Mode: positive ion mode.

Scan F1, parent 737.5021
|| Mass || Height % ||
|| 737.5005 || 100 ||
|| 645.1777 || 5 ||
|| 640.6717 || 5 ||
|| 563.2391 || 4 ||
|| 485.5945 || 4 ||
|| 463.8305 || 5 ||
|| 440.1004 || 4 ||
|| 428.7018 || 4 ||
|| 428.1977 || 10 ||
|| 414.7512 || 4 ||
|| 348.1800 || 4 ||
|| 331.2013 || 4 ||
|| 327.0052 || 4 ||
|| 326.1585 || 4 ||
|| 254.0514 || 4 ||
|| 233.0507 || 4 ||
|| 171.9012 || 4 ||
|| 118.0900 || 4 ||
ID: Ion formula probably C36H74NaO13+. This ion alone may not settle the call. tR 324 s.

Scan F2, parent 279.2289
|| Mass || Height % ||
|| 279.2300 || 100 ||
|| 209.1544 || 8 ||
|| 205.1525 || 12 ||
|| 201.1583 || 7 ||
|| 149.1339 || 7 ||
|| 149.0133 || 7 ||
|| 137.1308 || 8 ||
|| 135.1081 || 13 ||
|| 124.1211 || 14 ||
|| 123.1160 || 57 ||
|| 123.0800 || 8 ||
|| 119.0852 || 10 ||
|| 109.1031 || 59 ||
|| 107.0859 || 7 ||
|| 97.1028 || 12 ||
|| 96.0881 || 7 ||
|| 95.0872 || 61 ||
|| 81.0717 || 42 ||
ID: The ion is C18H31O2+. A better scan would help confirm this. Much of the strong signal is not assigned to this ion. tR 337 s.

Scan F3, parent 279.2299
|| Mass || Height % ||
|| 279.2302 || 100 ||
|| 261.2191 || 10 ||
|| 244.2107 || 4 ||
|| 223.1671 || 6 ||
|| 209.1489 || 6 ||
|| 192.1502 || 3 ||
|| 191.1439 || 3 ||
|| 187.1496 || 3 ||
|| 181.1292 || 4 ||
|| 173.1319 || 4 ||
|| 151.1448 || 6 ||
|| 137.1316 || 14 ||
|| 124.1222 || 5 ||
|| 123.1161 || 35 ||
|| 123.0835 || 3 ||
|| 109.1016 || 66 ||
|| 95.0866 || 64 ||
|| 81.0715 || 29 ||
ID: Likely the lipid FA 18:3 (C18H30O2, [M+H]+). (p = 0.80). tR 338 s.
Assigned peaks: 279.2302 C18H31O2+ precursor; 261.2191 C18H29O+ loss of H2O; 223.1671 C14H23O2+ loss of C4H8; 191.1439 C13H19O+ loss of C5H12O; 137.1316 C10H17+; 123.1161 C9H15+; 109.1016 C8H13+; 95.0866 C7H11+

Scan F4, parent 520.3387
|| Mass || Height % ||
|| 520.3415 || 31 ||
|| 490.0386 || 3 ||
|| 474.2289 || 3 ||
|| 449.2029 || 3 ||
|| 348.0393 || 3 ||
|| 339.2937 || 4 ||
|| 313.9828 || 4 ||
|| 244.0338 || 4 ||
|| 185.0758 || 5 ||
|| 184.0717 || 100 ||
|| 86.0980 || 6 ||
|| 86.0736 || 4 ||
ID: Tentatively the lipid LPC 18:2 (C26H50NO7P, [M+H]+). (p = 0.56). tR 342 s.
Assigned peaks: 520.3415 C26H51NO7P+ precursor; 184.0717 C5H15NO4P+

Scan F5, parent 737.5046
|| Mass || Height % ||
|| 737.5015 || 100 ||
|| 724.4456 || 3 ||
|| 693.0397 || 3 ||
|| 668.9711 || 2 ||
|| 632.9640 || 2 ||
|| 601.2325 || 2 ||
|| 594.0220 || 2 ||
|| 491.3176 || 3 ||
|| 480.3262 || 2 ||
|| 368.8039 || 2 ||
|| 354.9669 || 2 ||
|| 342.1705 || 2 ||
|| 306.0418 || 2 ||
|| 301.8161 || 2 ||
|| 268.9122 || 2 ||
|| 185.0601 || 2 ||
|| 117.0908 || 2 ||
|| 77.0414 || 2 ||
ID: Ion formula probably C36H74NaO13+. This ion alone may not settle the call. tR 326 s.

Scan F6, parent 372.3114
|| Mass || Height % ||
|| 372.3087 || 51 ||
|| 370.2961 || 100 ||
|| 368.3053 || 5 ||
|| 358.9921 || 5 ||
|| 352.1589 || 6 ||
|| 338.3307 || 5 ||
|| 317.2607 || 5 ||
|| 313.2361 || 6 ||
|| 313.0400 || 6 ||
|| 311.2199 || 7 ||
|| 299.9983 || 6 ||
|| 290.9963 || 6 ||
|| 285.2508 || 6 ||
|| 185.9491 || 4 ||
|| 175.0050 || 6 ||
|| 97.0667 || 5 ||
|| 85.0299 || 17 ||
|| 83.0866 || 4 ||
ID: The ion is C21H42NO4+. A better scan would help confirm this. tR 329 s.

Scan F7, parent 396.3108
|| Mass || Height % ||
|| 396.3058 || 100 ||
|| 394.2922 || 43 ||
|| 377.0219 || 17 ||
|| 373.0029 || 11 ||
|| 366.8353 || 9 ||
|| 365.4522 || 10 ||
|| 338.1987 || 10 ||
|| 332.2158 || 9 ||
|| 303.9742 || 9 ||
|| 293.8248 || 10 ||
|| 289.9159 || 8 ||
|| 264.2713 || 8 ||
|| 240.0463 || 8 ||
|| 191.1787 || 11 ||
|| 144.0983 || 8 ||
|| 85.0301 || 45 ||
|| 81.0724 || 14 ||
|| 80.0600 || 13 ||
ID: Ion formula probably C23H42NO4+. A better scan would help confirm this. tR 322 s.

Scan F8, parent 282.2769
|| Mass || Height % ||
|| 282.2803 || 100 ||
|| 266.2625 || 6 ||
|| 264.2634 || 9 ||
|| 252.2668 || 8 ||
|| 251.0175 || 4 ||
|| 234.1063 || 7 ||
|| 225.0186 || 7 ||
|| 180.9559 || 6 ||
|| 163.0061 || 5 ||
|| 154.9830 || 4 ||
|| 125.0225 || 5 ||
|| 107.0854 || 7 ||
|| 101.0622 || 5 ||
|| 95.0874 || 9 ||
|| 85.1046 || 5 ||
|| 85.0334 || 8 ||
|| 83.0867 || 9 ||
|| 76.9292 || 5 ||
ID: The ion is C18H36NO+. A better scan would help confirm this. tR 326 s.

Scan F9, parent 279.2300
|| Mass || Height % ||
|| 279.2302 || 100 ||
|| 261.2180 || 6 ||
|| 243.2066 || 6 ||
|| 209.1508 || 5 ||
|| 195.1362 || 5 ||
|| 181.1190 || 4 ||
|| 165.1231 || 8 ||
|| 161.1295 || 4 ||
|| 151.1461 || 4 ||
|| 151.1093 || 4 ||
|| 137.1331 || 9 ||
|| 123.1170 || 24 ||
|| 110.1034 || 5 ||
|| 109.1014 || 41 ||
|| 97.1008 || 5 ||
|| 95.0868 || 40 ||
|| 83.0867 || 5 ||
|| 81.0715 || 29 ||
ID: The ion is C18H31O2+. A better scan would help confirm this. (p = 0.98). tR 338 s.
Assigned peaks: 279.2302 C18H31O2+ precursor; 195.1362 C12H19O2+ loss of C6H12; 137.1331 C10H17+; 123.1170 C9H15+; 109.1014 C8H13+; 97.1008 C7H13+; 95.0868 C7H11+; 83.0867 C6H11+

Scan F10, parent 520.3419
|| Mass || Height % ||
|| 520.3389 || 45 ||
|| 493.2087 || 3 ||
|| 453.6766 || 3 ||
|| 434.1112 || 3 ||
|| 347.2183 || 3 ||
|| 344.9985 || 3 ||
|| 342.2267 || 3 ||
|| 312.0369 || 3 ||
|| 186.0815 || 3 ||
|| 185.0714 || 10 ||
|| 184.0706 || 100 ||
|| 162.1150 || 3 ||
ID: The ion is C26H51NO7P+. A better scan would help confirm this. tR 341 s.

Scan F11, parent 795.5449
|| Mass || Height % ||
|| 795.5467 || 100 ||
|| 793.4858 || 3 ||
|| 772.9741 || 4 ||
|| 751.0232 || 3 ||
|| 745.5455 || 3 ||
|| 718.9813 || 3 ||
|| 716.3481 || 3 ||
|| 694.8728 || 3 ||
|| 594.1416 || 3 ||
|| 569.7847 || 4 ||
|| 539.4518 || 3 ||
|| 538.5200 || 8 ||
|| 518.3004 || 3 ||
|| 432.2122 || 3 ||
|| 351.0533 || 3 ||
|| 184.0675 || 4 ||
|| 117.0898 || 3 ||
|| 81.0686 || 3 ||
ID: Ion formula probably C39H80NaO14+. This ion alone may not settle the call. tR 342 s.

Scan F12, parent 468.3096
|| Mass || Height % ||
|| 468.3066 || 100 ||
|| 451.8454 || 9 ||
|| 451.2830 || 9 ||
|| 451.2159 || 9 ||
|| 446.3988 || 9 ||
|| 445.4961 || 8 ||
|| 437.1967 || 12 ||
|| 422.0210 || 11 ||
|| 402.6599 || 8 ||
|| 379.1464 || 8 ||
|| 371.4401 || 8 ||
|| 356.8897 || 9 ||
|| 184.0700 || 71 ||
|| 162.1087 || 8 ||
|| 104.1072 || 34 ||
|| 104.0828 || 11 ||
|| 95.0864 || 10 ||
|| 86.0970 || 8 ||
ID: Ion formula probably C22H47NO7P+. tR 327 s.

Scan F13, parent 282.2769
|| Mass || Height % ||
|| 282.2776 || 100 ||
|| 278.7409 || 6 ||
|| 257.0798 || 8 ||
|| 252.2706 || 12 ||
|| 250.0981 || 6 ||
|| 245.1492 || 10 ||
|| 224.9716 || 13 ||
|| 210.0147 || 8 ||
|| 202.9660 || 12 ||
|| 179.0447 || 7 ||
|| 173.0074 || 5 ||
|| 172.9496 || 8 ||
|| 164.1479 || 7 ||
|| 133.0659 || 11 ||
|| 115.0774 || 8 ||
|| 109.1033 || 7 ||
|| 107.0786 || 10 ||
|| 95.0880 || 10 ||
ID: The ion is C18H36NO+. A better scan would help confirm this. tR 323 s.

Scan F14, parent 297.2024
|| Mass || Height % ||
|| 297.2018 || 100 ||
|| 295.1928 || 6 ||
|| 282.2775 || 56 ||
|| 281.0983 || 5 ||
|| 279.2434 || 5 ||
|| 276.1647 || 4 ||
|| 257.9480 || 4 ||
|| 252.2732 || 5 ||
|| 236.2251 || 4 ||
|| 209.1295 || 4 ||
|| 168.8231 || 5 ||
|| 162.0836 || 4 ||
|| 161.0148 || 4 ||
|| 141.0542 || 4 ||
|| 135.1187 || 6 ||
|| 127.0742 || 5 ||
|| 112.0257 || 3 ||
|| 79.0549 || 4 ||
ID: The ion is C15H30NaO4+. This ion alone may not settle the call. tR 333 s.

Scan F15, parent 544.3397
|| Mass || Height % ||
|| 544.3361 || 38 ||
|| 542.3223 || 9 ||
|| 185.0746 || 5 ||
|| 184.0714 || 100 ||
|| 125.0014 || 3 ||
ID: Tentatively the lipid LPC 20:4 (C28H50NO7P, [M+H]+). (p = 0.50). tR 342 s.
Assigned peaks: 544.3361 C28H51NO7P+ precursor; 184.0714 C5H15NO4P+

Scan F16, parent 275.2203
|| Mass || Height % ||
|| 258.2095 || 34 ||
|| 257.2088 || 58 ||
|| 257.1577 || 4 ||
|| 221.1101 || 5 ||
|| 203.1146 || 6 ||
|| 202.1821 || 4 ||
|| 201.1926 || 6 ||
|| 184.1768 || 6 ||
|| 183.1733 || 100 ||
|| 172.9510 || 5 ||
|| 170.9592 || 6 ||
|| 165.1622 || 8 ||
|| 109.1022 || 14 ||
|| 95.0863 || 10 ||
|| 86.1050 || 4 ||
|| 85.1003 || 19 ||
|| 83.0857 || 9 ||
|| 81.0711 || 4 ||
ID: Likely the lipid MG 12:0 (C15H30O4, [M+H]+). (p = 0.89). tR 334 s.
Assigned peaks: 257.2088 C15H29O3+ loss of H2O; 183.1733 C12H23O+ loss of C3H8O3; 165.1622 C12H21+; 109.1022 C8H13+; 95.0863 C7H11+; 85.1003 C6H13+; 83.0857 C6H11+; 81.0711 C6H9+

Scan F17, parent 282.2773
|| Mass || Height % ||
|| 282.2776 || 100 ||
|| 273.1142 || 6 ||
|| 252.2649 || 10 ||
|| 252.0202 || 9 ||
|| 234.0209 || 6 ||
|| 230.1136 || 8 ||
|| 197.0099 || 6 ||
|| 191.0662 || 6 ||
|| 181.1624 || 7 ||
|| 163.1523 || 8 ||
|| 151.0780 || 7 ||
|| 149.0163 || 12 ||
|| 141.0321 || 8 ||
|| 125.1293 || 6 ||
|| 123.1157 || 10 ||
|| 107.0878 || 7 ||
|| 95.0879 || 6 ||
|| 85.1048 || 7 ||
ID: Ion formula probably C18H36NO+. A better scan would help confirm this. tR 324 s.

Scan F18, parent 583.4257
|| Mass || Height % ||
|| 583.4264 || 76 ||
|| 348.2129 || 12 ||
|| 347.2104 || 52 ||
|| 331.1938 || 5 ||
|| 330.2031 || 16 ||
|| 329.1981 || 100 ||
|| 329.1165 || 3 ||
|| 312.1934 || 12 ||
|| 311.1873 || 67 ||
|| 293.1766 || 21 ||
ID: Ion formula probably C32H64KO6+. This ion alone may not settle the call. Much of the strong signal is not assigned to this ion. tR 340 s.

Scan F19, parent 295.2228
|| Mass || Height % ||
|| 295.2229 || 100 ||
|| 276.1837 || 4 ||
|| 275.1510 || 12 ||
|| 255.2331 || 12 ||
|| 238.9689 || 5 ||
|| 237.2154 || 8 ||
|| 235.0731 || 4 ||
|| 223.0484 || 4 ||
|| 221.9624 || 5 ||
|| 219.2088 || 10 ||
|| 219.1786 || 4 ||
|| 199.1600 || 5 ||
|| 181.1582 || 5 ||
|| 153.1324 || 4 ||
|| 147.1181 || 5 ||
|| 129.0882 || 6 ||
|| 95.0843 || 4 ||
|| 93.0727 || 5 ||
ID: Ion formula probably C18H31O3+. A better scan would help confirm this. tR 340 s.

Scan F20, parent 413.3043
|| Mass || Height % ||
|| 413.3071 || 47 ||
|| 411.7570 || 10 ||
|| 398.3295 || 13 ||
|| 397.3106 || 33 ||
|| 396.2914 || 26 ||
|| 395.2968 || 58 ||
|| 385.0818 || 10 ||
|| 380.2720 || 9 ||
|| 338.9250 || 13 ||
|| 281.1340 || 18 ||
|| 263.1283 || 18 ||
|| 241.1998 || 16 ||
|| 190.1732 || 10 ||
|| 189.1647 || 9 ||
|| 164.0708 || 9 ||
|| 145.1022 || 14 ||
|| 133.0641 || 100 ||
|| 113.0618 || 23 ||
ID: The ion is C27H41O3+. A better scan would help confirm this. (p = 0.91). tR 322 s.
Assigned peaks: 413.3071 C27H41O3+ precursor; 395.2968 C27H39O2+ loss of H2O; 189.1647 C14H21+; 145.1022 C11H13+; 133.0641 C9H9O+
Chance of each structure for C27H40O3 [M+H]+: 20% Calcipotriol, C=C1C(=CC=C2CCCC3(C)C2CCC3C(C)C=CC(O)C2CC2)CC(O)CC1O; 80% other

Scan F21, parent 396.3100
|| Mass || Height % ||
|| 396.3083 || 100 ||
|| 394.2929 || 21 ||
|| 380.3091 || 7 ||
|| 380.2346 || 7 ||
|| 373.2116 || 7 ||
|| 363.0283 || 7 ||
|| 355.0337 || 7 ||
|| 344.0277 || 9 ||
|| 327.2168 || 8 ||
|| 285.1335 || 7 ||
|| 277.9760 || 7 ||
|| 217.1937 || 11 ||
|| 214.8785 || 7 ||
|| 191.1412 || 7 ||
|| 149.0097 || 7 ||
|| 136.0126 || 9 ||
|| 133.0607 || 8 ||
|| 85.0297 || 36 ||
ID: Ion formula probably C23H42NO4+. tR 325 s.

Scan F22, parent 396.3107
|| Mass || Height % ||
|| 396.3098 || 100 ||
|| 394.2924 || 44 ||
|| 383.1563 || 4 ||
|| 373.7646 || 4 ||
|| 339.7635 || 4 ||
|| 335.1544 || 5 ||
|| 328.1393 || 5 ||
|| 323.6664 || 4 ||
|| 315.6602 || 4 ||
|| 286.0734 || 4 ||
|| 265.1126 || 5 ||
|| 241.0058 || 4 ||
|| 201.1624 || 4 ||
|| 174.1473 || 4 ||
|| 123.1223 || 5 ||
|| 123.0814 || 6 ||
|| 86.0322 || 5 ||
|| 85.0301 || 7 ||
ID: The ion is C23H42NO4+. A better scan would help confirm this. tR 322 s.

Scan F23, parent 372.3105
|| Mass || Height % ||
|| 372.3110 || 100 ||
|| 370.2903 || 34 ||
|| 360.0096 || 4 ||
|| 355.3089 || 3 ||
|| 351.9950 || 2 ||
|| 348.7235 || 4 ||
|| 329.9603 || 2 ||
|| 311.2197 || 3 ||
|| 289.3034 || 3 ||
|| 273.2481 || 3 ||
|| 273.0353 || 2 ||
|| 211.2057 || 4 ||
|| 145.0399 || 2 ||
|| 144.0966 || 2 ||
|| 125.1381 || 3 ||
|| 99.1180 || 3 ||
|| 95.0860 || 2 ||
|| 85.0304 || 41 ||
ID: Ion formula probably C21H42NO4+. tR 331 s.

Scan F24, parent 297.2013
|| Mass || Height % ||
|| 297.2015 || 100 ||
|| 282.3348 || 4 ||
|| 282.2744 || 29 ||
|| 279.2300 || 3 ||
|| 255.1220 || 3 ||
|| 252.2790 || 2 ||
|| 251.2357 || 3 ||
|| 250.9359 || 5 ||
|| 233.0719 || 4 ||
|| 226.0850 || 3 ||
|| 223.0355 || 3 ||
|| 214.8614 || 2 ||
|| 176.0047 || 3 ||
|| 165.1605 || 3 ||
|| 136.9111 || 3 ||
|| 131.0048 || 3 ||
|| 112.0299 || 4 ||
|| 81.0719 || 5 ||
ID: The ion is C15H30NaO4+. This ion alone may not settle the call. tR 335 s.

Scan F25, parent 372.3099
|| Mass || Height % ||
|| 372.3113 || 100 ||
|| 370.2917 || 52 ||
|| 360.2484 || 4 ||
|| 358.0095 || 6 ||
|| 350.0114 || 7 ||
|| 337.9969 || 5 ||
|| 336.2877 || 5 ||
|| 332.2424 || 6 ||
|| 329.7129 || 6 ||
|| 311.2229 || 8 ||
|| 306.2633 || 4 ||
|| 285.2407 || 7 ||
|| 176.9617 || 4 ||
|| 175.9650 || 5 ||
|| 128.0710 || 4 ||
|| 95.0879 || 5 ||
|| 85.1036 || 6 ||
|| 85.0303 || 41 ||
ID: Ion formula probably C21H42NO4+. tR 330 s.

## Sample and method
Source: Homo sapiens
Acquired on: impact
Preparation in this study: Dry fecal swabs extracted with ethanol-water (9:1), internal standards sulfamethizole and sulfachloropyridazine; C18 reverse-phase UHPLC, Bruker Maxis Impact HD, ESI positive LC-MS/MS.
Sample: clinical group: healthy; extract: ethanol-water (9:1); time: day 12; material: feces; method: C18 reverse phase, ESI positive, Maxis Impact HD
Title: Malawi Legume Study
Tags: Stool, metabolomics
